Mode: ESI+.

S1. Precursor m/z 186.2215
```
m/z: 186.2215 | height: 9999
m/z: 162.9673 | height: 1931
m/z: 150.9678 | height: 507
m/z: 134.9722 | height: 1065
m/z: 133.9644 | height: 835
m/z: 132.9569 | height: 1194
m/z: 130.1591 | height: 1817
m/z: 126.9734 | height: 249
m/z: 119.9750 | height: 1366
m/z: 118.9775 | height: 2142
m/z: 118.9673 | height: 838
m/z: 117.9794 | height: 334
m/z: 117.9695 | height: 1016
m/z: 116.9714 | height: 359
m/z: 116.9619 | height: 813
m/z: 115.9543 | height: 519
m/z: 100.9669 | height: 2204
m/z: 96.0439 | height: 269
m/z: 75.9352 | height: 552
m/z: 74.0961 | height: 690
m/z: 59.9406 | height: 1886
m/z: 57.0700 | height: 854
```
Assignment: Composition C12H28N+; not identified further. Some main peaks are unassigned, so the spectrum may be mixed. It comes off at 5.9 min.

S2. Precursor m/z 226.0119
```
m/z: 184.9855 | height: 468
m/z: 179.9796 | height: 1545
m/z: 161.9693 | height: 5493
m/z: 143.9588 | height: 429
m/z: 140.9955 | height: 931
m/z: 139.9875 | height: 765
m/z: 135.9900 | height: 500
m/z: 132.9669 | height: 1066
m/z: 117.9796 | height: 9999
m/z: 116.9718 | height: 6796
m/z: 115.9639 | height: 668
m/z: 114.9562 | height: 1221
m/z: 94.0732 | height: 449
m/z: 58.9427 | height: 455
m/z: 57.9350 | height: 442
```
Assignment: Likely inorganic or metal-containing ion. It comes off at 5.9 min.

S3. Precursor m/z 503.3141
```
m/z: 468.2770 | height: 1193 | assignment: C25H42NO5S+
m/z: 450.2661 | height: 9999 | assignment: C25H40NO4S+
m/z: 325.2516 | height: 1185 | assignment: C23H33O+
m/z: 307.2416 | height: 914
m/z: 283.2412 | height: 1598
m/z: 201.1637 | height: 1232 | assignment: C15H21+
m/z: 187.1483 | height: 734 | assignment: C14H19+
m/z: 175.1481 | height: 751 | assignment: C13H19+
m/z: 161.1326 | height: 809 | assignment: C12H17+
m/z: 147.1170 | height: 982 | assignment: C11H15+
m/z: 135.1167 | height: 1115 | assignment: C10H15+
m/z: 133.1009 | height: 1198 | assignment: C10H13+
m/z: 126.0219 | height: 1626 | assignment: C2H8NO3S+
m/z: 121.1010 | height: 1521 | assignment: C9H13+
m/z: 119.0853 | height: 671 | assignment: C9H11+
m/z: 109.1011 | height: 792 | assignment: C8H13+
m/z: 107.0853 | height: 1437 | assignment: C8H11+
m/z: 105.0700 | height: 959 | assignment: C8H9+
m/z: 95.0854 | height: 1307 | assignment: C7H11+
m/z: 93.0697 | height: 1146 | assignment: C7H9+
m/z: 91.0702 | height: 1042
m/z: 81.0701 | height: 963 | assignment: C6H9+
```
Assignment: Tentatively CC(CC(=O)NCCS(=O)(=O)O)C1CCC2C3C(O)CC4CC(O)CCC4(C)C3CCC12C (C25H43NO6S, [M+NH4]+). Class: Steroids and steroid derivatives. It comes off at 5.8 min.
Candidates for C25H43NO6S [M+NH4]+, with the chance of each: CC(CC(=O)NCCS(=O)(=O)O)C1CCC2C3C(O)CC4CC(O)CCC4(C)C3CCC12C, p=61%; CC(CC(=O)NCCS(=O)(=O)O)C1CCC2C1C(C)CC1C2C(O)CC2CC(O)CCC21C, p=8%; other, p=31%

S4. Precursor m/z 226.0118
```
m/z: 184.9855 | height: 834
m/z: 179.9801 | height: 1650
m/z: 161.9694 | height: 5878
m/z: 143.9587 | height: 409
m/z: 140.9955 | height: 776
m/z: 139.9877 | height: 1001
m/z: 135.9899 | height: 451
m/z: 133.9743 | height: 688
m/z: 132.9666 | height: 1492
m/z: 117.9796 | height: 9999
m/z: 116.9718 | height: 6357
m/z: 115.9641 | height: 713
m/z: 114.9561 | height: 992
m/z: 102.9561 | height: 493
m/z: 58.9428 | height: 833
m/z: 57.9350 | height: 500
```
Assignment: Likely inorganic or metal-containing ion. It comes off at 5.9 min.

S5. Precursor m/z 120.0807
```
m/z: 120.0807 | height: 9999 | assignment: precursor
m/z: 103.0541 | height: 3281 | assignment: C8H7+
m/z: 93.0699 | height: 767 | assignment: C7H9+
```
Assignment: Composition C8H10N+; not identified further. A better scan would help confirm this. It comes off at 5.8 min.

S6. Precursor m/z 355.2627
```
m/z: 355.2624 | height: 9999 | assignment: precursor
m/z: 308.9023 | height: 837
m/z: 273.0892 | height: 821
m/z: 261.0199 | height: 3435
m/z: 241.1969 | height: 619
m/z: 227.1797 | height: 605 | assignment: C17H23+
m/z: 213.1639 | height: 770 | assignment: C16H21+
m/z: 199.1488 | height: 566 | assignment: C15H19+
m/z: 171.1167 | height: 627 | assignment: C13H15+
m/z: 169.0646 | height: 638 | assignment: C12H9O+
m/z: 159.1166 | height: 679 | assignment: C12H15+
m/z: 147.1167 | height: 615 | assignment: C11H15+
m/z: 145.1007 | height: 988 | assignment: C11H13+
m/z: 141.0706 | height: 854 | assignment: C11H9+
m/z: 133.1014 | height: 852 | assignment: C10H13+
m/z: 131.0858 | height: 815 | assignment: C10H11+
m/z: 119.0859 | height: 718 | assignment: C9H11+
m/z: 109.1012 | height: 703 | assignment: C8H13+
m/z: 107.0859 | height: 949 | assignment: C8H11+
m/z: 105.0700 | height: 1124 | assignment: C8H9+
m/z: 93.0700 | height: 831 | assignment: C7H9+
m/z: 81.0698 | height: 964 | assignment: C6H9+
```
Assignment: Ion formula probably C24H35O2+. May be an in-source fragment. It comes off at 5.9 min.

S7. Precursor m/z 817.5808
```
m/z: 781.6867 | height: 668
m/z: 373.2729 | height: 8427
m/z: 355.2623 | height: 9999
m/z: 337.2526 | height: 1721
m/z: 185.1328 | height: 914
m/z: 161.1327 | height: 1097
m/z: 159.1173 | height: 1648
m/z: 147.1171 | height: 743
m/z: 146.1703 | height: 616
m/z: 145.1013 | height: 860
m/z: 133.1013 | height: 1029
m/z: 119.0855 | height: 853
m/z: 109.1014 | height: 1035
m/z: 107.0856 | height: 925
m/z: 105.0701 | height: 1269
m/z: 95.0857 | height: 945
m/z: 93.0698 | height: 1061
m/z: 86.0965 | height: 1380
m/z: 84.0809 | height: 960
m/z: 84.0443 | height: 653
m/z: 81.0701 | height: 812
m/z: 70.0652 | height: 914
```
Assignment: Low-mass fragments fit 161.1327 C12H17+, 147.1171 C11H15+, 145.1013 C11H13+, 133.1013 C10H13+, 119.0855 C9H11+, 109.1014 C8H13+, 107.0856 C8H11+, 105.0701 C8H9+, 95.0857 C7H11+, 93.0698 C7H9+, 86.0965 C5H12N+, 84.0809 C5H10N+, 84.0443 C4H6NO+, 81.0701 C6H9+, 70.0652 C4H8N+. No confident formula. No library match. It comes off at 5.7 min.

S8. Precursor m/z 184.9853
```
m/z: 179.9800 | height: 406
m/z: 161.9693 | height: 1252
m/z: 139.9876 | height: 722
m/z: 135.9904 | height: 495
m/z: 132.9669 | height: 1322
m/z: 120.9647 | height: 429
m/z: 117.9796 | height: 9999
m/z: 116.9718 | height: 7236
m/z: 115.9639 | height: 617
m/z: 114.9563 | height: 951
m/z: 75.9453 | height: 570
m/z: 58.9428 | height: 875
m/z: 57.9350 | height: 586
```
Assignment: Likely inorganic or metal-containing ion. It comes off at 5.8 min.

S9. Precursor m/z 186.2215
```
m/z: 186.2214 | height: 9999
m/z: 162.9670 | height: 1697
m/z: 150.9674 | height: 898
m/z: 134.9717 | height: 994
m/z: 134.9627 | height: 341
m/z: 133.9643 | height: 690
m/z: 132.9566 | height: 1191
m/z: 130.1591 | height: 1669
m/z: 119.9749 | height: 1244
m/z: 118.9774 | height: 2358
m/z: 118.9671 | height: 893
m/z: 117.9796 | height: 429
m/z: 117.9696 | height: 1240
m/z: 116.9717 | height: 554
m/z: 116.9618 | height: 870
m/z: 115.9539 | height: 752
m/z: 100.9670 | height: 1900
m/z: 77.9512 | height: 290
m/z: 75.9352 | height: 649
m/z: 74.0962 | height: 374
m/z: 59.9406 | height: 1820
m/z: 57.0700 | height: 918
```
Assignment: Composition C12H28N+; not identified further. It comes off at 5.9 min.

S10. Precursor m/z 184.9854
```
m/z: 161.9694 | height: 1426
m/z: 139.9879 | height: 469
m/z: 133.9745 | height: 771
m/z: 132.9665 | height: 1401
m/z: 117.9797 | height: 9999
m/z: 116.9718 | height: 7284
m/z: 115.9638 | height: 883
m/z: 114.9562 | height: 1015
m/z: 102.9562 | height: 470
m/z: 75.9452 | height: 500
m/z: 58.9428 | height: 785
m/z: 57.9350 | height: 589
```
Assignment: Likely inorganic or metal-containing ion. It comes off at 5.9 min.

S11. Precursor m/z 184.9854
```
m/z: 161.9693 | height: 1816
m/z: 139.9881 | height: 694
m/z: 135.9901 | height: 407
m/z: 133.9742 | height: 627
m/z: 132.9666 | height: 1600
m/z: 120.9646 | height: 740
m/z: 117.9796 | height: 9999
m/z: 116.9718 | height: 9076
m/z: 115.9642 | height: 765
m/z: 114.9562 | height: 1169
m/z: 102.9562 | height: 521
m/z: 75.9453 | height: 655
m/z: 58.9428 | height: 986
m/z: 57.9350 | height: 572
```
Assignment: Likely inorganic or metal-containing ion. It comes off at 5.9 min.

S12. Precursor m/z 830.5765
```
m/z: 424.3049 | height: 660 | assignment: C24H42NO5+
m/z: 407.2783 | height: 9999 | assignment: C24H39O5+
m/z: 389.2680 | height: 3950 | assignment: C24H37O4+
m/z: 371.2576 | height: 2179 | assignment: C24H35O3+
m/z: 353.2466 | height: 4653 | assignment: C24H33O2+
m/z: 335.2356 | height: 1494 | assignment: C24H31O+
m/z: 307.2407 | height: 1880 | assignment: C23H31+
m/z: 271.1702 | height: 604
m/z: 245.1545 | height: 445
m/z: 243.1373 | height: 1687 | assignment: C16H19O2+
m/z: 225.1637 | height: 454 | assignment: C17H21+
m/z: 213.1640 | height: 556 | assignment: C16H21+
m/z: 211.1484 | height: 452 | assignment: C16H19+
m/z: 199.1487 | height: 688 | assignment: C15H19+
m/z: 197.1327 | height: 806 | assignment: C15H17+
m/z: 185.1327 | height: 500 | assignment: C14H17+
m/z: 157.1015 | height: 447 | assignment: C12H13+
m/z: 147.1170 | height: 580 | assignment: C11H15+
m/z: 145.1017 | height: 631 | assignment: C11H13+
m/z: 107.0857 | height: 506 | assignment: C8H11+
m/z: 105.0702 | height: 557 | assignment: C8H9+
m/z: 86.0965 | height: 455 | assignment: C5H12N+
```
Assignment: Tentatively 3-alpha-7-beta-12-keto, CC(CCC(=O)O)C1CCC2C3C(O)CC4CC(O)CCC4(C)C3CC(=O)C12C (C24H38O5, [2M+NH4]+). This ion alone may not settle the call. It comes off at 5.8 min.

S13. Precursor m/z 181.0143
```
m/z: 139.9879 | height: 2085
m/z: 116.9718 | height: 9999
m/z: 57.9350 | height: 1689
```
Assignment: Likely inorganic or metal-containing ion. It comes off at 5.9 min.

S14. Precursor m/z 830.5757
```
m/z: 424.3047 | height: 3481 | assignment: C24H42NO5+
m/z: 389.2677 | height: 7778 | assignment: C24H37O4+
m/z: 371.2571 | height: 3676 | assignment: C24H35O3+
m/z: 353.2466 | height: 9999 | assignment: C24H33O2+
m/z: 335.2362 | height: 4211 | assignment: C24H31O+
m/z: 317.2258 | height: 1615 | assignment: C24H29+
m/z: 297.1844 | height: 701 | assignment: C20H25O2+
m/z: 271.1687 | height: 1688 | assignment: C18H23O2+
m/z: 253.1581 | height: 1299 | assignment: C18H21O+
m/z: 245.1534 | height: 1334 | assignment: C16H21O2+
m/z: 235.1476 | height: 1535 | assignment: C18H19+
m/z: 227.1429 | height: 1015 | assignment: C16H19O+
m/z: 225.1632 | height: 882 | assignment: C17H21+
m/z: 209.1323 | height: 1083 | assignment: C16H17+
m/z: 197.1322 | height: 729 | assignment: C15H17+
m/z: 183.1166 | height: 921 | assignment: C14H15+
m/z: 169.1010 | height: 710 | assignment: C13H13+
m/z: 157.1011 | height: 998 | assignment: C12H13+
m/z: 145.1011 | height: 1076 | assignment: C11H13+
m/z: 143.0854 | height: 1317 | assignment: C11H11+
m/z: 95.0854 | height: 1027 | assignment: C7H11+
m/z: 93.0698 | height: 696 | assignment: C7H9+
```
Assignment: [2M+NH4]+ of C24H38O5; probably 3-Dehydrocholic acid, CC(CCC(=O)O)C1CCC2C3C(O)CC4CC(=O)CCC4(C)C3CC(O)C12C or a near isomer. This ion alone may not settle the call. It comes off at 5.8 min.

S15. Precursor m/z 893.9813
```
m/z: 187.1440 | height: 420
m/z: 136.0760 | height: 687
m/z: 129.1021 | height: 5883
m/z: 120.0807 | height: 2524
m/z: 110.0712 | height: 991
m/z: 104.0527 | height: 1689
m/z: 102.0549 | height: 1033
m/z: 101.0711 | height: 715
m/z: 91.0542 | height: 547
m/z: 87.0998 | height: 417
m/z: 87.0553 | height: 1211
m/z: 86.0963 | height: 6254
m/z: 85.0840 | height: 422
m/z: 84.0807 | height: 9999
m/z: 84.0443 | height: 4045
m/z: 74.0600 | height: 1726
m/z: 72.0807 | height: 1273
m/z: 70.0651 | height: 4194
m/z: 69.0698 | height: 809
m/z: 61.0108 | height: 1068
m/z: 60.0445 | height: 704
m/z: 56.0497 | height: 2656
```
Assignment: Low-mass fragments fit 136.0760 C8H10NO+, 129.1021 C6H13N2O+, 120.0807 C8H10N+, 110.0712 C5H8N3+, 102.0549 C4H8NO2+, 101.0711 C4H9N2O+, 91.0542 C7H7+, 87.0553 C3H7N2O+, 86.0963 C5H12N+, 84.0807 C5H10N+, 84.0443 C4H6NO+, 74.0600 C3H8NO+, 72.0807 C4H10N+, 70.0651 C4H8N+, 69.0698 C5H9+, 60.0445 C2H6NO+, 56.0497 C3H6N+. No confident formula. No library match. It comes off at 5.9 min.

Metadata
Sample origin: Mus musculus
Mass spectrometer: Q Exactive
Preparation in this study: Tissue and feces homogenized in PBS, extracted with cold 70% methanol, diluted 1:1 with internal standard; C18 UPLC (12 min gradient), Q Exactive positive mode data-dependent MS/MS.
Material: gallbladder
Extract: 70% methanol
Data set: BAAT knockout mouse metabolome
Repository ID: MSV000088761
